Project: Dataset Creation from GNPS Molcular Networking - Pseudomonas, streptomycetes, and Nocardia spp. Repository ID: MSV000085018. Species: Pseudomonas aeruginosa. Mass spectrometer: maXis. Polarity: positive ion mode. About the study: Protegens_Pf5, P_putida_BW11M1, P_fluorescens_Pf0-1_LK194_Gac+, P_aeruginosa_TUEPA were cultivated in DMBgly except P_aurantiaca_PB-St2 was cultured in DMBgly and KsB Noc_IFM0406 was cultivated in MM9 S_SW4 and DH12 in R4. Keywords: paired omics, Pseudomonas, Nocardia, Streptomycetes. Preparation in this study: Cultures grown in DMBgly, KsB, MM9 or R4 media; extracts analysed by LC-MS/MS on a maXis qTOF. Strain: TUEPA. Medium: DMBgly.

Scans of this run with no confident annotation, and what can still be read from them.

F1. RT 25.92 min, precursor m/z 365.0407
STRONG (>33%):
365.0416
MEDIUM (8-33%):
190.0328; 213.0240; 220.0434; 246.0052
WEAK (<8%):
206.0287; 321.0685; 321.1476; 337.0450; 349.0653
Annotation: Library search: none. No formula scored well.

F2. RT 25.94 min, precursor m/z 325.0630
STRONG (>33%):
190.0325; 307.0539 [C17H11N2O2S+ (loss of H2O)]
MEDIUM (8-33%):
222.0218 [C10H8NO3S+ (loss of C7H5N)]; 263.0816 [C16H11N2O2+ (loss of CH2OS)]; 308.0573
WEAK (<8%):
120.0441 [C7H6NO+]; 191.0365; 279.0591 [C16H11N2OS+ (loss of CH2O2)]; 309.0528; 309.0659
Annotation: Likely formula C17H12N2O3S ([M+H]+, ion C17H13N2O3S+). Confidence 0.73.
Ranked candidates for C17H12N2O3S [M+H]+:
- O=C(O)c1ccccc1N=Cc1csc(-c2ccccc2O)n1 (in silico): 12%
- something else: 88%

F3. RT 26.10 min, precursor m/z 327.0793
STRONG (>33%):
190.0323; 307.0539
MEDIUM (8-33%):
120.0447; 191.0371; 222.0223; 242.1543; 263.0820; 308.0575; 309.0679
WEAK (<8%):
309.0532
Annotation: Best ion formula, uncertain: C17H15N2O3S+.

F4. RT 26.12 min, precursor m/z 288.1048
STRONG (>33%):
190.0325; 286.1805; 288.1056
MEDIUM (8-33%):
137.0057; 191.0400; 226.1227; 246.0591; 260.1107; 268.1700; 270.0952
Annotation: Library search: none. No formula scored well. Precursor loses H2O to 270.0952, CO to 260.1107, C3H6 to 246.0591.

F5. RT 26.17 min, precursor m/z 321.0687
STRONG (>33%):
202.0325 [C11H8NOS+ (loss of C7H5NO)]
MEDIUM (8-33%):
146.0602 [C9H8NO+ (loss of C9H5NOS)]; 158.0605 [C10H8NO+ (loss of C8H5NOS)]; 203.0352; 307.0535 [C17H11N2O2S+ (loss of CH2)]; 321.0693 [C18H13N2O2S+ (precursor)]
WEAK (<8%):
174.0373 [C10H8NS+ (loss of C8H5NO2)]; 190.0329; 204.0289; 293.0747 [C17H13N2OS+ (loss of CO)]
Annotation: Likely formula C18H12N2O2S ([M+H]+, ion C18H13N2O2S+). Confidence 0.85.

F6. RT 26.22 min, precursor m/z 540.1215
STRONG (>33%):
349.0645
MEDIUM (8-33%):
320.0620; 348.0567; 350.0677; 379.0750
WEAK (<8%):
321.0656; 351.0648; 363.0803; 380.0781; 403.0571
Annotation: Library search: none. Formula candidates: C29H22N3O6S+ 0.10.

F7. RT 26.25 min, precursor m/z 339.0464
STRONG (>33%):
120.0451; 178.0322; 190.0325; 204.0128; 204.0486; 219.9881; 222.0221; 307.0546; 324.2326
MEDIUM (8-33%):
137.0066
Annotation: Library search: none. No formula scored well.

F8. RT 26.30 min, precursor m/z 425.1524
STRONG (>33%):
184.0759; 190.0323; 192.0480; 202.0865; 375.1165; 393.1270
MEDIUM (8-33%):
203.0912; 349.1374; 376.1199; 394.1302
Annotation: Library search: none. No formula scored well. Precursor loses CH4O to 393.1270.

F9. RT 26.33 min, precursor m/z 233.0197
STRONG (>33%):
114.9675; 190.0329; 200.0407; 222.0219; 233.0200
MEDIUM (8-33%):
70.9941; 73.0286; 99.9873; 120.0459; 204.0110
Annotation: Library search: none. No formula scored well. Small ions: 73.0286 C3H5O2+.

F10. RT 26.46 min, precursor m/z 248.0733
STRONG (>33%):
192.0479 [C10H10NOS+ (loss of C3H4O)]; 248.0747 [C13H14NO2S+ (precursor)]
MEDIUM (8-33%):
191.0403 [C10H9NOS+•]; 193.0514
WEAK (<8%):
71.0853; 120.0440 [C7H6NO+ (loss of C6H8OS)]; 190.0322; 231.0737; 241.0933; 245.0901
Annotation: Likely formula C13H13NO2S ([M+H]+, ion C13H14NO2S+). Confidence 0.82.

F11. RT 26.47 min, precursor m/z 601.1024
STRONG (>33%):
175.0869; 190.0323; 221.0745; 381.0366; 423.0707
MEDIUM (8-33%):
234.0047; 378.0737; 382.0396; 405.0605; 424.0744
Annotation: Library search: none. No formula scored well.

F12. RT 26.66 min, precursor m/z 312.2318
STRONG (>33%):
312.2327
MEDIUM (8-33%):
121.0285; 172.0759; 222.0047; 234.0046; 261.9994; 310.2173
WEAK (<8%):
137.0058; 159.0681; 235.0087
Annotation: Likely formula C21H29NO ([M+H]+, ion C21H30NO+).

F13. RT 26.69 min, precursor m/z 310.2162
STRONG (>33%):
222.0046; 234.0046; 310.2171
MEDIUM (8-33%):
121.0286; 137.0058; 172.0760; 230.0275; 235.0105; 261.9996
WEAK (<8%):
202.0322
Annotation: Best ion formula, uncertain: C21H28NO+. This spectrum alone may not be enough to confirm it. Much of the strong signal is not assigned to this ion.

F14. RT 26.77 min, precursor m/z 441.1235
STRONG (>33%):
190.0327; 264.1003 [C15H15NNaO2+ (loss of C9H7NOS)]; 282.0950 [C17H16NOS+ (loss of C7H6NNaO2)]; 441.1253 [C24H22N2NaO3S+ (precursor)]
MEDIUM (8-33%):
290.2235; 307.0535 [C17H11N2O2S+ (loss of C7H11NaO)]; 309.0703; 320.0787; 396.2863; 422.0970
Annotation: Likely formula C24H22N2O3S ([M+Na]+, ion C24H22N2NaO3S+). This ion alone may not settle the call. Confidence 0.86.

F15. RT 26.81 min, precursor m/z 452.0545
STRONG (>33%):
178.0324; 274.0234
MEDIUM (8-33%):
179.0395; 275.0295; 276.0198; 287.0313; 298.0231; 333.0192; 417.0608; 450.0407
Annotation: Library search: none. Formula candidates: C16H19N3NaO7S2+ 0.18.

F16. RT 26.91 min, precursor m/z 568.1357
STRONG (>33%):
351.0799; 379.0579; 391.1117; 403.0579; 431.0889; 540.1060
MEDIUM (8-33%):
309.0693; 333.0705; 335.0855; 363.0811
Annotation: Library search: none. Formula candidates: C21H31ClN3O11S+ 0.18. Precursor loses C2H4 to 540.1060.

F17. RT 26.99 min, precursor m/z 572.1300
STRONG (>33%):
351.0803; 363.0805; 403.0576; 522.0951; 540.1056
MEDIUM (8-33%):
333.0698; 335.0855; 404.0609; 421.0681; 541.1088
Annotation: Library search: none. Formula candidates: C24H27N3NaO10S+ 0.33. Precursor loses CH4O to 540.1056.

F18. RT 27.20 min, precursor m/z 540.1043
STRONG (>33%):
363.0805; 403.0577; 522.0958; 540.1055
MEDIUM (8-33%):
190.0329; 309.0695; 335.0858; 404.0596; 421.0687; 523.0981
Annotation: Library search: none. No formula scored well. Precursor loses H2O to 522.0958.

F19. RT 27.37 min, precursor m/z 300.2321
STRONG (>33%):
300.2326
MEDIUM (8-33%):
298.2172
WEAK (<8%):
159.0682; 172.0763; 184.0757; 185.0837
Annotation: Composition C20H30NO+; not identified further.

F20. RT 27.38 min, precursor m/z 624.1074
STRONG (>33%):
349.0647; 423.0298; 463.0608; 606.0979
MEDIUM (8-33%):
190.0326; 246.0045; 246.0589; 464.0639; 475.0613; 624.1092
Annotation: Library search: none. No formula scored well. Precursor loses H2O to 606.0979.

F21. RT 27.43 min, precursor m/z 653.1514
STRONG (>33%):
190.0326; 309.0697; 327.0803; 379.0575
MEDIUM (8-33%):
219.0592 [C11H11N2OS+]; 260.0203; 353.0420; 363.0806; 380.0607; 381.0556
Annotation: Best ion formula, uncertain: C34H29N4O6S2+. Confidence 0.61.

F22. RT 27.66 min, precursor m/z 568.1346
STRONG (>33%):
431.0890 [C24H19N2O2S2+ (loss of C7H7NO2)]; 550.1263 [C31H24N3O3S2+ (loss of H2O)]; 568.1369 [C31H26N3O4S2+ (precursor)]
MEDIUM (8-33%):
377.0965; 419.0883 [C23H19N2O2S2+ (loss of C8H7NO2)]; 432.0922; 433.0877 [C26H15N3O2S+•]; 524.1475 [C30H26N3O2S2+ (loss of CO2)]; 532.1158 [C31H22N3O2S2+ (loss of 2 H2O)]; 551.1295
Annotation: Best ion formula, uncertain: C31H26N3O4S2+. Confidence 0.61.

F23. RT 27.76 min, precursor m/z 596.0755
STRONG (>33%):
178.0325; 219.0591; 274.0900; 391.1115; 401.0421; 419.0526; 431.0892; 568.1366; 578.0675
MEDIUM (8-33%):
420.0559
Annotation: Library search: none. No formula scored well. Precursor loses H2O to 578.0675.

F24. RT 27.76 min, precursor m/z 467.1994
STRONG (>33%):
204.0480 [C11H10NOS+]
MEDIUM (8-33%):
205.0512; 307.0535 [C17H11N2O2S+ (loss of C9H20O2)]
WEAK (<8%):
127.1118; 206.0440 [C10H8NO4+]; 271.0868; 314.0309; 325.0645 [C17H13N2O3S+ (loss of C9H18O)]; 330.1530; 349.0642
Annotation: Best ion formula, uncertain: C26H31N2O4S+. Confidence 0.51.

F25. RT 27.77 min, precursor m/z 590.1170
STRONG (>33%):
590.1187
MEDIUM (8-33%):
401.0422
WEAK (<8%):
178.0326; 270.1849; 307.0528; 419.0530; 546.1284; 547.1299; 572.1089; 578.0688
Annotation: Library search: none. Formula candidates: C23H28NO15S+ 0.40. Precursor loses H2O to 572.1089, CO2 to 546.1284.

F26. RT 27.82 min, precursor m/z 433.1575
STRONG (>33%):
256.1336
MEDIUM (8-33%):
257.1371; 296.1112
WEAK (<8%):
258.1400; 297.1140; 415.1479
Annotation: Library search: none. Formula candidates: C25H25N2O3S+ 0.84. The first would be C25H24N2O3S as [M+H]+. Under C25H25N2O3S+: main product ions: 296.1112 C18H18NOS+, 256.1336 C16H18NO2+.

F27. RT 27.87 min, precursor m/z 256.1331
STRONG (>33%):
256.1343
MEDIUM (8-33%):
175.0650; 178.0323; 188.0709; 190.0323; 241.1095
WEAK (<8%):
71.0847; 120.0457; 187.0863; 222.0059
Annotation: Best ion formula, uncertain: C16H18NO2+.

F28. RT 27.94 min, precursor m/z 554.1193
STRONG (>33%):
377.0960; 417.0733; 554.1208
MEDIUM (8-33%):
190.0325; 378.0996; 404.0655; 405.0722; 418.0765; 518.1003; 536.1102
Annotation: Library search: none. No formula scored well. Precursor loses H2O to 536.1102, 2 H2O to 518.1003.

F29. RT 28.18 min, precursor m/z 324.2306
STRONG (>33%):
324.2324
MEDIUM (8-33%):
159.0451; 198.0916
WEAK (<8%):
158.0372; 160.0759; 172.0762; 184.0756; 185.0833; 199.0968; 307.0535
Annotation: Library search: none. No formula scored well.

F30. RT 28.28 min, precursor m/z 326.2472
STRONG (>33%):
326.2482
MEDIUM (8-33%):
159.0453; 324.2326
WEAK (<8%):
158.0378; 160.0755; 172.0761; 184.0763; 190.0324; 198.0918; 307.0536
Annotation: Likely formula C22H31NO ([M+H]+, ion C22H32NO+).

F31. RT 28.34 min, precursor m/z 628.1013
STRONG (>33%):
327.2330 [C22H31O2+]
MEDIUM (8-33%):
328.2365; 463.0606
WEAK (<8%):
159.0451; 190.0324; 329.2310; 464.0635; 465.0583
Annotation: Best ion formula, uncertain: C26H32BrN5NaO3S2+. Confidence 0.51.

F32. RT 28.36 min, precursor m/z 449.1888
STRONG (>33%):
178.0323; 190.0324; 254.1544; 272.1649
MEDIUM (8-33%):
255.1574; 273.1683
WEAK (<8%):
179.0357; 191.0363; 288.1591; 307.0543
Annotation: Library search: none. No formula scored well.

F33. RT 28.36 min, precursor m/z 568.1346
STRONG (>33%):
403.0573; 431.0887 [C24H19N2O2S2+ (loss of C7H7NO2)]; 540.1053 [C29H22N3O4S2+ (loss of C2H4)]; 550.1255 [C31H24N3O3S2+ (loss of H2O)]; 568.1366 [C31H26N3O4S2+ (precursor)]
MEDIUM (8-33%):
234.0044 [C11H8NOS2+]; 432.0922; 522.0944 [C29H20N3O3S2+ (loss of C2H6O)]; 524.1473 [C30H26N3O2S2+ (loss of CO2)]; 532.1154 [C31H22N3O2S2+ (loss of 2 H2O)]
Annotation: Best ion formula, uncertain: C31H26N3O4S2+. Confidence 0.61.

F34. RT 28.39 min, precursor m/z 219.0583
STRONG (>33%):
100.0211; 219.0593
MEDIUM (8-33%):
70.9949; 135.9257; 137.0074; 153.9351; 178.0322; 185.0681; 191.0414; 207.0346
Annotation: Best ion formula, uncertain: C11H11N2OS+.
